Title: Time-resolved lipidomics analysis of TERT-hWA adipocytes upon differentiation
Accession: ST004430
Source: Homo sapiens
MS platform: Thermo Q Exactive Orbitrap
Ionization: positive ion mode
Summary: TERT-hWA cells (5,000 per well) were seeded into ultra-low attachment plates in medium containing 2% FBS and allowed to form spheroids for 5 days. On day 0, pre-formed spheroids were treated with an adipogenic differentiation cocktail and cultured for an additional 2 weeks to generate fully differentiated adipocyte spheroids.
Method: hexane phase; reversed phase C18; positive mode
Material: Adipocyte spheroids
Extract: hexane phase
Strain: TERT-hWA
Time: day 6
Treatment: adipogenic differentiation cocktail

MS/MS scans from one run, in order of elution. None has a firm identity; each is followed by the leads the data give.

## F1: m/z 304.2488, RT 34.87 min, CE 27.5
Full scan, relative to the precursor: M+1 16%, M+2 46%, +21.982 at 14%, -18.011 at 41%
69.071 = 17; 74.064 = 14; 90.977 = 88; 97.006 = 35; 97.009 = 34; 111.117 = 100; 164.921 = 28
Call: Composition C16H34NO4+; not identified further. A better scan would help confirm this. Some main peaks are unassigned, so the spectrum may be mixed.

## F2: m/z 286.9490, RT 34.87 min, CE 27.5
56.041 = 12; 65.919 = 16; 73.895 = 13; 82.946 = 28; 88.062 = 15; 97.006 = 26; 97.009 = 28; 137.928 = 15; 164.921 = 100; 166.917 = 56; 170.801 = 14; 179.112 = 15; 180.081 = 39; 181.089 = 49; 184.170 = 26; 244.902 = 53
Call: Reads as inorganic or metal-containing ion. A better scan would help confirm this. The spectrum may be mixed.

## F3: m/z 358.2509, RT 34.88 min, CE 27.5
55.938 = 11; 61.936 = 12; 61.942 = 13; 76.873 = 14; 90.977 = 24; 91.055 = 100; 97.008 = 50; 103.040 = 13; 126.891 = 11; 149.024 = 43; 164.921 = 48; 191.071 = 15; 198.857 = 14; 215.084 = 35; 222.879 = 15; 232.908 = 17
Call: Small ions: 103.040 C4H7O3+, 91.055 C7H7+. Commonly read as 91.055 (benzyl or tropylium), though other structures fit. The spectrum may be mixed.

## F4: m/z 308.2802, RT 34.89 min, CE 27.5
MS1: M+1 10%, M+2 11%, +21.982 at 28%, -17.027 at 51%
71.086 = 31 = C5H11+; 85.102 = 37 = C6H13+; 89.060 = 100; 97.008 = 75; 101.060 = 86 = C5H9O2+; 107.071 = 24 = C4H11O3+; 115.135 = 21; 128.922 = 24; 133.086 = 29; 145.811 = 24; 151.097 = 75 = C6H15O4+ (C10H23N lost); 164.921 = 96; 166.917 = 29; 222.880 = 23
Call: Likely formula C16H34O4 ([M+NH4]+, ion C16H38NO4+).
Chance of each structure for C16H34O4 [M+NH4]+: 2-[2-(2-decoxyethoxy)ethoxy]ethanol, CCCCCCCCCCOCCOCCOCCO, p=0.21 | 2-[2-(2-decan-2-yloxyethoxy)ethoxy]ethanol, CCCCCCCCC(C)OCCOCCOCCO, p=0.16 | 2-[2-[2-(3-methylnonoxy)ethoxy]ethoxy]ethanol, CCCCCCC(C)CCOCCOCCOCCO, p=0.03 | 2-[2-(2-decan-3-yloxyethoxy)ethoxy]ethanol, CCCCCCCC(CC)OCCOCCOCCO, p=0.03 | not listed, p=0.57

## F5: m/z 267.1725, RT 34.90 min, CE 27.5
64.997 = 5; 66.069 = 4; 81.071 = 5 = C6H9+ (C6H19O4P lost); 83.086 = 4 = C6H11+ (C6H17O4P lost); 97.008 = 14; 98.985 = 100 = H4O4P+ (C12H24 lost); 119.086 = 4 = C9H11+ (C3H17O4P lost); 133.102 = 4 = C10H13+ (C2H15O4P lost); 155.047 = 6 = C4H12O4P+ (C8H16 lost); 159.042 = 25; 171.083 = 4; 199.024 = 5; 199.034 = 4; 203.180 = 7; 221.053 = 4; 222.052 = 4; 224.830 = 4; 244.901 = 5; 249.186 = 16
Call: [M+H]+ of C12H27O4P; best candidate, uncertain: Tributyl phosphate, CCCCOP(=O)(OCCCC)OCCCC. The spectrum may be mixed.
Chance of each structure for C12H27O4P [M+H]+: Tributyl phosphate, CCCCOP(=O)(OCCCC)OCCCC, p=0.56 | Triisobutyl phosphate, CC(C)COP(=O)(OCC(C)C)OCC(C)C, p=0.05 | not listed, p=0.39

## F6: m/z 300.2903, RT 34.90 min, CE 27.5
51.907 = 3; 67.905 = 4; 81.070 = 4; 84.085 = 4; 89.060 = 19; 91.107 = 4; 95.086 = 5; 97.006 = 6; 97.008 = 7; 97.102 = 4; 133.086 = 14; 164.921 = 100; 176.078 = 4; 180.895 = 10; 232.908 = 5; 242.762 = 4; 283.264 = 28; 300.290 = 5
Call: Tentative composition C18H38NO2+. Some main peaks are unassigned, so the spectrum may be mixed. The spectrum may be mixed.

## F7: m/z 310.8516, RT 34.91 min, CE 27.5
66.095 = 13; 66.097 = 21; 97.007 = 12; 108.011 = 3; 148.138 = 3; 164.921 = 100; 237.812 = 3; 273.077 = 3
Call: Reads as inorganic or metal-containing ion. A better scan would help confirm this.

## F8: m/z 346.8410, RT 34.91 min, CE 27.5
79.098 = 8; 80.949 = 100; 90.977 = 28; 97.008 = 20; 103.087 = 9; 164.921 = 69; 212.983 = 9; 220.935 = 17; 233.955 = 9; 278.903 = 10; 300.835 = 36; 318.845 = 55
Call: Reads as inorganic or metal-containing ion. The spectrum may be mixed.
